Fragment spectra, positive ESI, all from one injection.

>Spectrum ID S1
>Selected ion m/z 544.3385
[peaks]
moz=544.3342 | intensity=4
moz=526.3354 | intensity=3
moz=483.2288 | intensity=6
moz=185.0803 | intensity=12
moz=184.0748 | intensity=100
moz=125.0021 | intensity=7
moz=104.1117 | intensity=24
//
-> Likely the lipid LPC 20:4 (C28H50NO7P, [M+H]+). Eluted at 5.8 min.

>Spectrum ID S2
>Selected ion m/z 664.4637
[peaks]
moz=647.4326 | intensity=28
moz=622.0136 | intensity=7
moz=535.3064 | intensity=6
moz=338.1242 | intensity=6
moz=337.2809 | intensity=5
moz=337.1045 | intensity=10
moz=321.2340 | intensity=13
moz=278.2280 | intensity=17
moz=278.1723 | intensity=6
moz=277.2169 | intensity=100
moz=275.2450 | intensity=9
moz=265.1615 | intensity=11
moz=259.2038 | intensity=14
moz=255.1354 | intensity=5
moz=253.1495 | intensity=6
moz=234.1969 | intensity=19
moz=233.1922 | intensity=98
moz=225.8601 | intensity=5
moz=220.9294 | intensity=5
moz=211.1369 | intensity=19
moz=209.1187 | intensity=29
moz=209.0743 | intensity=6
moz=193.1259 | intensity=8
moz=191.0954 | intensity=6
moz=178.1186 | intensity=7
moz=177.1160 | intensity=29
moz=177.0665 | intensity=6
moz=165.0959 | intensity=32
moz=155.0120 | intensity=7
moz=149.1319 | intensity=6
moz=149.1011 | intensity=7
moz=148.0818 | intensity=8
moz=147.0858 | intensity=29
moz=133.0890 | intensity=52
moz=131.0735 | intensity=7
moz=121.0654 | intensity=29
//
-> Tentative composition C34H66NO11+. Eluted at 6.1 min.
Peaks: 647.4326: C34H63O11+ (NH3 lost); 535.3064: C26H47O11+; 338.1242: C16H20NO7+; 277.2169: C18H29O2+; 265.1615: C12H25O6+; 259.2038: C18H27O+; 255.1354: C17H19O2+; 233.1922: C16H25O+; 209.1187: C12H17O3+; 149.1319: C11H17+; 121.0654: C8H9O+

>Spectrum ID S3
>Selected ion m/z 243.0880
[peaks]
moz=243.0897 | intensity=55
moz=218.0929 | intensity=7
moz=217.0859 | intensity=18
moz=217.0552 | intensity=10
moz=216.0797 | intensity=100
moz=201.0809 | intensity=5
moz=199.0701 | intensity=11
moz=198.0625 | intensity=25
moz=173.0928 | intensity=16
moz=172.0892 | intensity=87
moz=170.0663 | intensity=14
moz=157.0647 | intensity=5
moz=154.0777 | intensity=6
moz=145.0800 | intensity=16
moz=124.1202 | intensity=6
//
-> [M+H]+ of C12H10N4O2, probably lumichrome, Cc1cc2nc3[nH]c(=O)[nH]c(=O)c3nc2cc1C. Some main peaks are unassigned, so the spectrum may be mixed. Eluted at 3.4 min.

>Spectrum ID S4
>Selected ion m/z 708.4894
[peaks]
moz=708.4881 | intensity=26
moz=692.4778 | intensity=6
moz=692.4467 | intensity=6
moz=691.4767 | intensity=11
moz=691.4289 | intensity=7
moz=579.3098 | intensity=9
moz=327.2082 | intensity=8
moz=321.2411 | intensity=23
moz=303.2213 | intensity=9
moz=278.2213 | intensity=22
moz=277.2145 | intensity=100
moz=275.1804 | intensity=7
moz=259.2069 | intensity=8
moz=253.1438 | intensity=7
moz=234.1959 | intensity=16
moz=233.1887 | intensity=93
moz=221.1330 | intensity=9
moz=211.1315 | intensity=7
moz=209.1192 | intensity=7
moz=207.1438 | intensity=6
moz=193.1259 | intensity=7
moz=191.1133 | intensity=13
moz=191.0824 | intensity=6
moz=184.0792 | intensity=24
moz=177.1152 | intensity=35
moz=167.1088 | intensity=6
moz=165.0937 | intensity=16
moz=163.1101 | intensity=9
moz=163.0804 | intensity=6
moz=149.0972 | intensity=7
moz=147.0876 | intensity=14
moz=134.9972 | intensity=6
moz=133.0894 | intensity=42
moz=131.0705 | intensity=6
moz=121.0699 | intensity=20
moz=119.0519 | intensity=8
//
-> Tentative composition C36H70NO12+. This scan alone may not settle the call. Eluted at 6.1 min.
Peaks: 708.4881: precursor; 327.2082: C25H27+; 321.2411: C20H33O3+; 277.2145: C18H29O2+; 275.1804: C21H23+; 259.2069: C18H27O+; 253.1438: C14H21O4+; 233.1887: C16H25O+; 221.1330: C17H17+; 211.1315: C12H19O3+; 184.0792: C5H14NO6+; 163.1101: C11H15O+; 149.0972: C10H13O+; 131.0705: C6H11O3+

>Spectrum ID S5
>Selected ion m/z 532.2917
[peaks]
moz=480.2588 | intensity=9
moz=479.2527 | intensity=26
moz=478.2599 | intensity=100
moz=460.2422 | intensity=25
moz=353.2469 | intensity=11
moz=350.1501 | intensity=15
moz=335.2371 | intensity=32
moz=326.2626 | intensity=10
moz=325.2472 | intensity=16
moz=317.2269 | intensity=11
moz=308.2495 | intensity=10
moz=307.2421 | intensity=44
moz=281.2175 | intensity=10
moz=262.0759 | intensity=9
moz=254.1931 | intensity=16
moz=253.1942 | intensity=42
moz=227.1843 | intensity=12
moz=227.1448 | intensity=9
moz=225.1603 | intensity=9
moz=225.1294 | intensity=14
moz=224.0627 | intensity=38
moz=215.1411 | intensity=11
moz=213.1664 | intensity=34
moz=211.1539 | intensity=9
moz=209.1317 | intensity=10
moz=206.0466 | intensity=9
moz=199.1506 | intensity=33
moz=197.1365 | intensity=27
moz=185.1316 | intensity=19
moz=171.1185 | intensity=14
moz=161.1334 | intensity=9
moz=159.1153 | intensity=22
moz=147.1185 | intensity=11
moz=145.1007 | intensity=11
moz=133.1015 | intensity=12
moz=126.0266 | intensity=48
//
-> C26H46NO8S+; most likely C26H45NO8S as [M+H]+. No structure assigned. Likely class: Steroids and steroid derivatives. Eluted at 4.0 min.
Ranked candidates for C26H45NO8S [M+H]+: 0.45 CC(CC(O)C(=O)NCCS(=O)(=O)O)C1CCC2C3C(O)CC4CC(O)CCC4(C)C3CC(O)C12C; 0.07 CC(CC(O)C(=O)NCCS(=O)(=O)O)C1CC(O)C2C3C(O)CC4CC(O)CCC4(C)C3CCC12C; 0.48 something else
Peaks: 478.2599: C26H40NO5S+ (3 H2O lost); 262.0759: C10H16NO5S+; 254.1931: C15H28NS+; 253.1942: C19H25+; 227.1843: C14H27S+; 215.1411: C15H19O+; 213.1664: C13H25S+; 209.1317: C16H17+; 199.1506: C12H23S+; 197.1365: C12H21S+; 185.1316: C14H17+; 161.1334: C12H17+; 159.1153: C12H15+; 145.1007: C11H13+; 133.1015: C10H13+

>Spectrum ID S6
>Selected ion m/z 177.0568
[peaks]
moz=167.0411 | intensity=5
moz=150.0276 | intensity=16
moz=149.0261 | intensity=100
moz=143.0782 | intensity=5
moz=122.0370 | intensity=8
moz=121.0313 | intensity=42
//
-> Mass differences fit C2H4 to 149.0261. Formula candidates: C7H13O3S+, score 0.22. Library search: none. Eluted at 4.9 min.

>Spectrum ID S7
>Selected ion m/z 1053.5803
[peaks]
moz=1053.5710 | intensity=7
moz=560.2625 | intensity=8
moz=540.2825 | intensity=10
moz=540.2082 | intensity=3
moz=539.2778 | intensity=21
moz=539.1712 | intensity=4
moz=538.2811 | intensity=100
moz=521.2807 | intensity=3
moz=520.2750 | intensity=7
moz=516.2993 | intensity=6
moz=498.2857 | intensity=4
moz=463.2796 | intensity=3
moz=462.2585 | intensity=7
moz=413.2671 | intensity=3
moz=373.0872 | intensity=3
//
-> The ion is C52H90N2NaO14S2+. This scan alone may not settle the call. Some main peaks are unassigned, so the spectrum may be mixed. Eluted at 4.4 min.

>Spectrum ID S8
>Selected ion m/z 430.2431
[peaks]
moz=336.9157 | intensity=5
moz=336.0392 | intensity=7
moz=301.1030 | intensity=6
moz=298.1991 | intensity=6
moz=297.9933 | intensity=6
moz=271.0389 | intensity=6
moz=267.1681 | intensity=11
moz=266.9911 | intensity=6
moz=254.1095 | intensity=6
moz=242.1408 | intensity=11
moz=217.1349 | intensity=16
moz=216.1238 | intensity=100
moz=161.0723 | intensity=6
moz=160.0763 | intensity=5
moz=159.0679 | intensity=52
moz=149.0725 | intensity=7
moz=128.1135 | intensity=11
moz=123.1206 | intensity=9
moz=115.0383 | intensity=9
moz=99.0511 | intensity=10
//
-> [M+H]+ of C21H35NO8, probably COC(=O)CCC(=O)OCCN1C(C)(C)CC(OC(=O)CCC(=O)OC)CC1(C)C. This scan alone may not settle the call. Eluted at 3.3 min.
Ranked candidates for C21H35NO8 [M+H]+: 0.72 COC(=O)CCC(=O)OCCN1C(C)(C)CC(OC(=O)CCC(=O)OC)CC1(C)C; 0.28 something else
Peaks: 298.1991: C16H28NO4+; 242.1408: C12H20NO4+; 216.1238: C10H18NO4+; 160.0763: C10H10NO+; 115.0383: C5H7O3+

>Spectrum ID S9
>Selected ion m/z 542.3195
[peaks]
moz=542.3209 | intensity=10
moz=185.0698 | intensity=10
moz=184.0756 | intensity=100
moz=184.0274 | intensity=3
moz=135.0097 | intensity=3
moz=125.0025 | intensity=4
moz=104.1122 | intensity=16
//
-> Tentatively the lipid LPC 20:5 (C28H48NO7P, [M+H]+). This scan alone may not settle the call. Eluted at 5.5 min.
Peaks: 542.3209: precursor; 184.0756: C12H10NO+

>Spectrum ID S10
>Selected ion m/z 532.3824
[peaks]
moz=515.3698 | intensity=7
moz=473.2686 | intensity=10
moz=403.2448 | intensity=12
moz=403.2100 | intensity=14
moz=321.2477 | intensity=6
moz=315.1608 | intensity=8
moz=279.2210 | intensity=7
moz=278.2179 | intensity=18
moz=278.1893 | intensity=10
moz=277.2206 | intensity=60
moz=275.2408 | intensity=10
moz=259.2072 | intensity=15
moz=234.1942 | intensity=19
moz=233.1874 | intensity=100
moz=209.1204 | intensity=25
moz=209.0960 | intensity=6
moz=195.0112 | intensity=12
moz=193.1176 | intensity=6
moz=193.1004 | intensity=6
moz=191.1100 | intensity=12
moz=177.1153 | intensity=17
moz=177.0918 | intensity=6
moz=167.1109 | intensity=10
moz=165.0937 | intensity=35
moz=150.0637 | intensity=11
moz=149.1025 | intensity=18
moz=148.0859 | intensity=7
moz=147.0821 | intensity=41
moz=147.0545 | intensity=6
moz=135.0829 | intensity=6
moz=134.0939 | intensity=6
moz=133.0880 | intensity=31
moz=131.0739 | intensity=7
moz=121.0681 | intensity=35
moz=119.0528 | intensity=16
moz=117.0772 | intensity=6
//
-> The ion is C28H54NO8+. Likely class: Benzene and substituted derivatives. This scan alone may not settle the call. Eluted at 6.1 min.
Peaks: 278.1893: C20H24N+; 259.2072: C18H27O+; 233.1874: C16H25O+; 209.0960: C15H13O+; 195.0112: C5H7O8+; 193.1004: C15H13+; 177.0918: C11H13O2+; 147.0821: C10H11O+

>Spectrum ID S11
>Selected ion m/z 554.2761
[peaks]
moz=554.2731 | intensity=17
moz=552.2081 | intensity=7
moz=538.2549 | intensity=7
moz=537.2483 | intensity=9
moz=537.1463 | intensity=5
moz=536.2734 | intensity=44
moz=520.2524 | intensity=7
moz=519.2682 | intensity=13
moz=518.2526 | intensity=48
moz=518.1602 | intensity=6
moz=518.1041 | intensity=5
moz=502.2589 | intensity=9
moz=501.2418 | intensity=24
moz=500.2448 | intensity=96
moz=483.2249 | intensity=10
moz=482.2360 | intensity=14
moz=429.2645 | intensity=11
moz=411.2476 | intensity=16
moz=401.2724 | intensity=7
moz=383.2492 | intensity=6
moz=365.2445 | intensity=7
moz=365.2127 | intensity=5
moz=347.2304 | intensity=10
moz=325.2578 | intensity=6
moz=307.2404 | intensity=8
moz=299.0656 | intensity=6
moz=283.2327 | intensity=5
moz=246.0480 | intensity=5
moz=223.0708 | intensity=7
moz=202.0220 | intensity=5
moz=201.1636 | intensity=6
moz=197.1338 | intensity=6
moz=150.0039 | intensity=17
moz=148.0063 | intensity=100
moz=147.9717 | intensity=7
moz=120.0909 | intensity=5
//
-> C26H45NNaO8S+; most likely C26H45NO8S as [M+Na]+. No structure assigned. Likely class: Steroids and steroid derivatives. This scan alone may not settle the call. Eluted at 4.0 min.
Peaks: 554.2731: precursor; 537.2483: C26H42NaO8S+ (NH3 lost); 325.2578: C20H37OS+; 201.1636: C15H21+; 150.0039: C3H4NO6+; 148.0063: C4H6NO3S+

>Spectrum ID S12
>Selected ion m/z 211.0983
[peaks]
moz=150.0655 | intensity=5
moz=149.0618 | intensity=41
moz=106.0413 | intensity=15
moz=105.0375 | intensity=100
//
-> Formula candidates: C8H19O4S+, score 0.09. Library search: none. Eluted at 3.6 min.

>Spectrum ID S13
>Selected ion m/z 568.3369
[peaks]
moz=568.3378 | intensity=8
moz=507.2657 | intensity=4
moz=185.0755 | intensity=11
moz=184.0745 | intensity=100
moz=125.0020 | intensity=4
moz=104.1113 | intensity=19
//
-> Likely the lipid LPC 22:6 (C30H50NO7P, [M+H]+). Eluted at 5.8 min.

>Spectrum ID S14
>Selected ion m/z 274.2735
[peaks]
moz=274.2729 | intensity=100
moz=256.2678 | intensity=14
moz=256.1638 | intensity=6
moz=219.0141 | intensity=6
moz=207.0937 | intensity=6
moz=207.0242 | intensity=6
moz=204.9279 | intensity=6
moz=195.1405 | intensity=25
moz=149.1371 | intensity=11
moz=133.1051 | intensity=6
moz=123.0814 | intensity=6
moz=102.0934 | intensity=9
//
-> Tentative composition C16H36NO2+. This scan alone may not settle the call. Eluted at 4.8 min.

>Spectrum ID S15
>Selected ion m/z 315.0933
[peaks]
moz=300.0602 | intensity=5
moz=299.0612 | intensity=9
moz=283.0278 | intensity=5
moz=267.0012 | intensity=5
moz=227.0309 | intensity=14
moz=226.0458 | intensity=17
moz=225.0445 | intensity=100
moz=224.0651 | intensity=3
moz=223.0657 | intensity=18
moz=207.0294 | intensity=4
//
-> Likely siloxane background ion. Eluted at 5.7 min.

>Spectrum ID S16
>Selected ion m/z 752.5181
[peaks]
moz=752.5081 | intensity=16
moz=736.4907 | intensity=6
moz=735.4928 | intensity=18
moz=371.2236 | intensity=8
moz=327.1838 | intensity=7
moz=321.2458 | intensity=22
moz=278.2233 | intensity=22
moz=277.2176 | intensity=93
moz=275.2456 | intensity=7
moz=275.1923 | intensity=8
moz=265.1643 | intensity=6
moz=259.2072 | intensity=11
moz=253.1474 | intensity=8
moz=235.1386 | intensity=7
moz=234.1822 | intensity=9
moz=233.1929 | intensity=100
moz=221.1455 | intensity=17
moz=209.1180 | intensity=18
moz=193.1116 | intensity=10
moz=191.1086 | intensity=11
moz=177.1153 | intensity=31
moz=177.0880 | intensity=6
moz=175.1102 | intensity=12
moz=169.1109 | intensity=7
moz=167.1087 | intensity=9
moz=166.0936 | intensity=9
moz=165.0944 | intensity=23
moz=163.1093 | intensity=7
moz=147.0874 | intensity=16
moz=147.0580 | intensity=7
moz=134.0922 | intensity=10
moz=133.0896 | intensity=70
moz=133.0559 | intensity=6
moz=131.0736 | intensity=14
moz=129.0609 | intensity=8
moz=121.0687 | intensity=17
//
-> The ion is C38H74NO13+. Eluted at 6.1 min.
Peaks: 752.5081: precursor; 736.4907: C37H70NO13+ (CH4 lost); 735.4928: C38H71O13+ (NH3 lost); 277.2176: C18H29O2+; 265.1643: C12H25O6+; 259.2072: C18H27O+; 209.1180: C12H17O3+; 191.1086: C12H15O2+; 175.1102: C12H15O+

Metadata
Source given for the study: animalia
Acquired on: maXis
Preparation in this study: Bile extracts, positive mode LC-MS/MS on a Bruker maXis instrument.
Method: positive mode LC-MS/MS, maXis
Material: bile
Study: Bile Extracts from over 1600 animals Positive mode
Keywords: Bile Acids, Animals, Bile Salts
